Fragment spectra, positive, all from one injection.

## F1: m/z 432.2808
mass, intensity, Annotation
89.060, 999, C4H9O2+ (piece *CCOCCO)
133.086, 590, C6H13O3+ (piece *CCOCCOCCO)
391.246, 192, 
177.112, 146, C8H17O4+ (piece *CCOCCOCCOCCO)
415.255, 90, C18H39O10+ (loss of NH3)
87.044, 41, C4H7O2+
Assignment: Likely Nonaethylene glycol, OCCOCCOCCOCCOCCOCCOCCOCCOCCO (C18H38O10, [M+NH4]+). tR 158 s.
Ranked candidates for C18H38O10 [M+NH4]+: Nonaethylene glycol, OCCOCCOCCOCCOCCOCCOCCOCCOCCO: 87%; something else: 13%

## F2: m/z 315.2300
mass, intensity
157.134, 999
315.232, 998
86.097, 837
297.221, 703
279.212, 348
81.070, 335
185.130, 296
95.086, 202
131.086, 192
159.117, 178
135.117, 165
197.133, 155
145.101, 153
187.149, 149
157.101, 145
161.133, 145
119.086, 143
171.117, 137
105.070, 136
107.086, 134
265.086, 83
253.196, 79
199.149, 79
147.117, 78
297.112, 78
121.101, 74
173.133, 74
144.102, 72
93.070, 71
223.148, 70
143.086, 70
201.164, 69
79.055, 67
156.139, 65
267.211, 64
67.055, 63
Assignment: By mass alone: 161.133 C12H17+, 157.134 C8H17N2O+, 157.101 C12H13+, 156.139 C9H18NO+, 147.117 C11H15+, 145.101 C11H13+, 135.117 C10H15+, 121.101 C9H13+, 119.086 C9H11+, 107.086 C8H11+, 105.070 C8H9+, 95.086 C7H11+, 93.070 C7H9+, 86.097 C5H12N+, 81.070 C6H9+, 79.055 C6H7+, 67.055 C5H7+. Possible markers: 86.097 (leucine or isoleucine immonium). No formula scored well. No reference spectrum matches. tR 158 s.

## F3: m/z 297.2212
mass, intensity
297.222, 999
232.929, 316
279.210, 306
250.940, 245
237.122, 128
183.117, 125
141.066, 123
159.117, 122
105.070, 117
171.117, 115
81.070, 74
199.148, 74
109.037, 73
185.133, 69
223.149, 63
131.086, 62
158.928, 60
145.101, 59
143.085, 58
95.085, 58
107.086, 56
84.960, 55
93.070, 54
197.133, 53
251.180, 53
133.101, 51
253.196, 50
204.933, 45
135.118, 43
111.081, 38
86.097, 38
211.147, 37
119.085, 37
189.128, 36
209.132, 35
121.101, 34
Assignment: Neutral losses: H2O to 279.210, C2H6O to 251.180. By mass alone: 171.117 C13H15+, 159.117 C12H15+, 145.101 C11H13+, 143.085 C11H11+, 135.118 C10H15+, 133.101 C10H13+, 131.086 C10H11+, 121.101 C9H13+, 119.085 C9H11+, 111.081 C7H11O+, 107.086 C8H11+, 105.070 C8H9+, 95.085 C7H11+, 93.070 C7H9+, 86.097 C5H12N+, 81.070 C6H9+. No formula scored well. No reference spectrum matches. tR 158 s.

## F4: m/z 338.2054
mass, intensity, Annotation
338.205, 999, precursor
225.121, 523, C9H18N2NaO3+
154.085, 97, C6H13NNaO2+
57.942, 54, 
Assignment: Best ion formula, uncertain: C15H29N3NaO4+. tR 159 s.
Ranked candidates for C15H29N3O4 [M+Na]+: COC(=O)C(CC(C)C)NC(=O)CNC(=O)C(N)CC(C)C: 10%; CC(C)CC(N)C(=O)NC(CC(C)C)C(=O)NCCC(=O)O: 4%; something else: 86%

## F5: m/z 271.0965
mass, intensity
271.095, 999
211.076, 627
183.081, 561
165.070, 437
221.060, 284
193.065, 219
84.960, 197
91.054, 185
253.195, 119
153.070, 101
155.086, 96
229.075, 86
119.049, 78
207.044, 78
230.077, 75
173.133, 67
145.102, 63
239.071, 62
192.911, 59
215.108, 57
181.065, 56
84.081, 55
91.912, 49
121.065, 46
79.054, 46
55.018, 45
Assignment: Neutral losses: C2H4O2 to 211.076. Formula candidates: C16H15O4+, score 0.85. If right, neutral C16H14O4, [M+H]+. Under C16H15O4+: fragments: 239.071 C15H11O3+, 221.060 C15H9O2+, 211.076 C14H11O2+, 193.065 C14H9O+, 183.081 C13H11O+, 181.065 C13H9O+, 165.070 C13H9+, 155.086 C12H11+, 153.070 C12H9+, 121.065 C8H9O+, 119.049 C8H7O+, 91.054 C7H7+, 79.054 C6H7+, 55.018 C3H3O+. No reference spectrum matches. tR 159 s.

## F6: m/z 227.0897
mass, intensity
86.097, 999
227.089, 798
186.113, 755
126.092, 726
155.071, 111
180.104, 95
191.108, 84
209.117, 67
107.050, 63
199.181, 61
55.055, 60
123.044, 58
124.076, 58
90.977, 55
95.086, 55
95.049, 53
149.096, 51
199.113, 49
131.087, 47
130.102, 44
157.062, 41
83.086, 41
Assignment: By mass alone: 149.096 C10H13O+, 124.076 C7H10NO+, 95.086 C7H11+. No formula scored well. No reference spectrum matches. tR 159 s.

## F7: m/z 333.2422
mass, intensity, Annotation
149.060, 999, C9H9O2+
297.112, 605, 
279.102, 477, 
123.044, 473, C7H7O2+
187.075, 347, 
145.065, 230, C10H9O+
205.086, 214, C12H13O3+
333.241, 149, precursor
179.070, 136, C10H11O3+
297.221, 104, C21H29O+ (loss of 2 H2O)
298.115, 102, 
255.102, 92, 
161.060, 90, C10H9O2+
173.130, 76, 
81.070, 75, C6H9+
237.091, 71, 
315.232, 69, C21H31O2+ (loss of H2O)
150.063, 67, 
86.097, 44, 
Assignment: Ion C21H33O3+, likely [M+H]+ of C21H32O3; structure open. tR 160 s.
Ranked candidates for C21H32O3 [M+H]+: 17alpha-hydroxypregnenolone, CC(=O)C1(O)CCC2C3CC=C4CC(O)CCC4(C)C3CCC21C: 43%; something else: 57%

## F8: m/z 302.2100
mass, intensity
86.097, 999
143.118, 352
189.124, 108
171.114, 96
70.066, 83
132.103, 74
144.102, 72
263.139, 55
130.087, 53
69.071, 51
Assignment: By mass alone: 171.114 C8H15N2O2+, 144.102 C7H14NO2+, 132.103 C6H14NO2+, 130.087 C6H12NO2+, 86.097 C5H12N+, 70.066 C4H8N+, 69.071 C5H9+. Possible markers: 86.097 (leucine or isoleucine immonium). No formula scored well. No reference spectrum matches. tR 161 s.

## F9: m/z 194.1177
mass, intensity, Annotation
194.118, 999, precursor
135.044, 539, C8H7O2+ (loss of C3H9N)
58.066, 140, C3H8N+
123.092, 89, 
138.128, 85, C9H16N+ (loss of C2O2)
71.952, 74, 
147.081, 71, C10H11O+ (loss of CH5NO)
133.101, 63, C10H13+ (loss of CH3NO2)
124.112, 61, C8H14N+ (loss of C3H2O2)
166.123, 52, C10H16NO+ (loss of CO)
133.065, 48, C9H9O+ (loss of C2H7NO)
111.969, 46, 
105.070, 45, C8H9+ (loss of C3H7NO2)
55.055, 39, C4H7+
97.102, 36, C7H13+ (loss of C4H3NO2)
129.979, 36, 
130.989, 36, 
135.081, 31, C9H11O+ (loss of C2H5NO)
148.084, 30, 
112.978, 28, 
Assignment: Ion C11H16NO2+, likely [M+H]+ of C11H15NO2; structure open. tR 161 s.

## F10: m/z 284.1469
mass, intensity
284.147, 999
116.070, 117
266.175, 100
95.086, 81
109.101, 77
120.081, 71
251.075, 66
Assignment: Best ion formula, uncertain: C18H22NS+. This scan alone may not settle the call. tR 162 s.

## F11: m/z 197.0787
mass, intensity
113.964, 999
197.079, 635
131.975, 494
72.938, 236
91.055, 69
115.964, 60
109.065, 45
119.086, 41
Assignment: Best ion formula, uncertain: C8H14NaO4+. Another ion of the same compound would help confirm this. Much of the strong signal is not assigned to this ion. tR 163 s.

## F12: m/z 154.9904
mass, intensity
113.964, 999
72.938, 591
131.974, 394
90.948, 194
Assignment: Reads as inorganic or metal-containing ion. tR 163 s.

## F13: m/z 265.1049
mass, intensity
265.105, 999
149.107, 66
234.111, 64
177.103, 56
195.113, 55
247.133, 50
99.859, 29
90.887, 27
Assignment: Best ion formula, uncertain: C12H18NaO5+. Another ion of the same compound would help confirm this. tR 163 s.

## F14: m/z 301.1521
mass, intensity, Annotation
301.152, 999, precursor
242.139, 794, C13H19N2NaO+•
86.097, 479, C5H12N+
256.191, 474, 
188.068, 274, C9H11NNaO2+
70.066, 166, C4H8N+
238.180, 161, 
255.115, 113, 
81.070, 95, C6H9+
198.894, 88, 
242.118, 86, C15H16NO2+ (loss of H6NNaO)
69.070, 78, C5H9+
136.181, 65, 
55.055, 57, C4H7+
Assignment: Best ion formula, uncertain: C15H22N2NaO3+. tR 163 s.

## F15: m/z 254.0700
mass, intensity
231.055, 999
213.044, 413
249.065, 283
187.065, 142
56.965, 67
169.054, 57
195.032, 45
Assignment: Reads as metal adduct ion. tR 164 s.

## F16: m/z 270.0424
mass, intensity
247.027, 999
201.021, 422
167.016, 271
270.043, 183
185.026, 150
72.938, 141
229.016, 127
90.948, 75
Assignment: Reads as iron adduct ion (FeC10H16NO4+). tR 164 s.

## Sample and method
Organism: Rattus norvegicus
Instrument: Q Exactive
Preparation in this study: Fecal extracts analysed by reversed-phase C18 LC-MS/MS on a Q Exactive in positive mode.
Run details: treatment: prebiotic diet; material: feces; setting: normal light-dark cycle
Data set: ONR Primary - Rat - fecal
